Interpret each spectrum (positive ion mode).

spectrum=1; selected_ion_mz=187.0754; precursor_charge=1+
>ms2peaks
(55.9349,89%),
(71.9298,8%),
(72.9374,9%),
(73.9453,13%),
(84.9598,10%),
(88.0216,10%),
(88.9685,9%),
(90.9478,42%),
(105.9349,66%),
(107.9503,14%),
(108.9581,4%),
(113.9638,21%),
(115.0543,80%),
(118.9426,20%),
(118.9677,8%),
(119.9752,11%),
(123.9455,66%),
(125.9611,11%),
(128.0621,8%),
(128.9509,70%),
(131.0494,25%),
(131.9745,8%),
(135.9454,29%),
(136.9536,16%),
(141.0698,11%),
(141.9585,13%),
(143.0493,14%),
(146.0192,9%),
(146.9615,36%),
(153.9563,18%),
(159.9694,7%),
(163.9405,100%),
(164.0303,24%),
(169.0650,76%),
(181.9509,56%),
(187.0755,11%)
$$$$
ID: Mass differences fit H2O to 169.0650, CH2O2 to 141.0698. C12H11O2+; most likely C12H10O2 as [M+H]+. No structure assigned. Some main peaks are unassigned, so the spectrum may be mixed. RT = 3.7 min

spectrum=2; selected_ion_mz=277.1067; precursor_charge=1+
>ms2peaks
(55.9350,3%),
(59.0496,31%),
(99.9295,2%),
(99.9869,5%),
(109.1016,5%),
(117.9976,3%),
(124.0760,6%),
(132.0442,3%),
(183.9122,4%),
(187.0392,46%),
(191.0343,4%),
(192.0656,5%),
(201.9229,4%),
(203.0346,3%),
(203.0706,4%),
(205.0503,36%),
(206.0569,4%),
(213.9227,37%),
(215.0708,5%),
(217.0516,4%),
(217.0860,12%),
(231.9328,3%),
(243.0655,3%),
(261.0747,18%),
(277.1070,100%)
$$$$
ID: Mass differences fit C2H4O2 to 217.0860. C15H17O5+; most likely C15H16O5 as [M+H]+. No structure assigned. Estimated probability 0.83. RT = 3.7 min.
Ranked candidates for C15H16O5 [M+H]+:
- 13% COC1c2cc3ccc(=O)oc3cc2OC1C(C)(C)O (in silico)
- 3% COC1c2c(ccc3ccc(=O)oc23)OC1C(C)(C)O
- 84% not listed

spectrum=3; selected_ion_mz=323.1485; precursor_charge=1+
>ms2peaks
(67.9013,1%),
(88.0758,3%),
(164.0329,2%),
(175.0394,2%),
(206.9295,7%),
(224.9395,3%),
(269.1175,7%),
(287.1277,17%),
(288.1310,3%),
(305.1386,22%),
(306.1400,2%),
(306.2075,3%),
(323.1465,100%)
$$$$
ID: Mass differences fit H2O to 305.1386, 2 H2O to 287.1277, 3 H2O to 269.1175. Low-mass fragments fit 88.0758 C4H10NO+. RT = 4.0 min

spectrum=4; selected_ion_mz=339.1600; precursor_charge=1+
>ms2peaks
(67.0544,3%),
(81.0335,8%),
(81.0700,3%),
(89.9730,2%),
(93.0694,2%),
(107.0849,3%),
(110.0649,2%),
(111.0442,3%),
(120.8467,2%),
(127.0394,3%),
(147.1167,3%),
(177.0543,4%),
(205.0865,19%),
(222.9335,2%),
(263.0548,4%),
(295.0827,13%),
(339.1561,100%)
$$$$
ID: Low-mass fragments fit 147.1167 C11H15+, 127.0394 C6H7O3+, 111.0442 C6H7O2+, 107.0849 C8H11+, 93.0694 C7H9+, 81.0700 C6H9+, 81.0335 C5H5O+, 67.0544 C5H7+. RT = 4.0 min

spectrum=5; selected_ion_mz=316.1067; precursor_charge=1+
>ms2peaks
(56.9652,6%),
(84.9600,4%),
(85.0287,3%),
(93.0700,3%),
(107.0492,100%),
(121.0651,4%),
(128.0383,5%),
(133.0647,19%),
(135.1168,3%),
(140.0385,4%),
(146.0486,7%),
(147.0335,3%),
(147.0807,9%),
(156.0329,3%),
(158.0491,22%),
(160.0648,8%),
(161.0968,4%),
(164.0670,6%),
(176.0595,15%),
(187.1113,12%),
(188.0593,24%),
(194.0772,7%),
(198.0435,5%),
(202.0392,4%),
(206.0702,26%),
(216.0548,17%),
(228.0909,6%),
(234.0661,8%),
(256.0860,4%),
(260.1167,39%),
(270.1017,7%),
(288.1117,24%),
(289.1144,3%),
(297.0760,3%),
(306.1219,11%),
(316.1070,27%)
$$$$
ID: Reads as calcium adduct ion (CaC12H22NO6+). Estimated probability 0.66. RT = 4.0 min

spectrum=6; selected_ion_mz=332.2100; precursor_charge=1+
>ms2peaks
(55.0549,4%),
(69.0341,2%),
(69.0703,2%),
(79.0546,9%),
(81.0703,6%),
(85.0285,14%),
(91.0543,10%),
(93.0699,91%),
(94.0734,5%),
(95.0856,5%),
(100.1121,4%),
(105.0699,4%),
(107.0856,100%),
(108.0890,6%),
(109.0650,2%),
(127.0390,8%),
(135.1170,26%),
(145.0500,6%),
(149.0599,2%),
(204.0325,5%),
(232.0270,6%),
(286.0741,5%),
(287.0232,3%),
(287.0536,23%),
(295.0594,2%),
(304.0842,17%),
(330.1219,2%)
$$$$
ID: Low-mass fragments fit 135.1170 C10H15+, 127.0390 C6H7O3+, 107.0856 C8H11+, 93.0699 C7H9+, 91.0543 C7H7+, 85.0285 C4H5O2+, 81.0703 C6H9+, 79.0546 C6H7+. RT = 4.0 min

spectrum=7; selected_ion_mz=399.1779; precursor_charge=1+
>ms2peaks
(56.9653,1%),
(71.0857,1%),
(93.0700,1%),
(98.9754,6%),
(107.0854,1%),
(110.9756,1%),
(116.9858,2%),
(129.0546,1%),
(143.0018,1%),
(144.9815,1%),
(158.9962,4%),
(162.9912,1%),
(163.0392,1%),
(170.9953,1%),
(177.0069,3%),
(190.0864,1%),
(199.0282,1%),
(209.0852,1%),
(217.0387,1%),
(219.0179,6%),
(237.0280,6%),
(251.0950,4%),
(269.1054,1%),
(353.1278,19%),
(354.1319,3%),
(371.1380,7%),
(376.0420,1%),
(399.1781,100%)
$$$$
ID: Ion formula C21H28NaO6+; adduct and structure open. This ion alone may not settle the call. RT = 4.0 min

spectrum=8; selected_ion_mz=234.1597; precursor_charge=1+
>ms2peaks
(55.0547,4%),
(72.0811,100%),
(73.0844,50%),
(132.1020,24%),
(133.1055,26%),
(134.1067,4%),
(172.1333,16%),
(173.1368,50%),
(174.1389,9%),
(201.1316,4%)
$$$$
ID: Low-mass fragments fit 72.0811 C4H10N+. RT = 4.0 min

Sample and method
Mass spectrometer: Q-Exactive plus
Study design: Standard mixtures (NIH and NIST sets) were measured at several concentrations with different Q-Exactive LC-MS settings to develop the MassFuser tool. Blanks and a QC mix are included.
Dose: concentration level 1
Method: MS1 resolution 17K, TOP4
Material: NIH standard mixture
Run type: standard
Title: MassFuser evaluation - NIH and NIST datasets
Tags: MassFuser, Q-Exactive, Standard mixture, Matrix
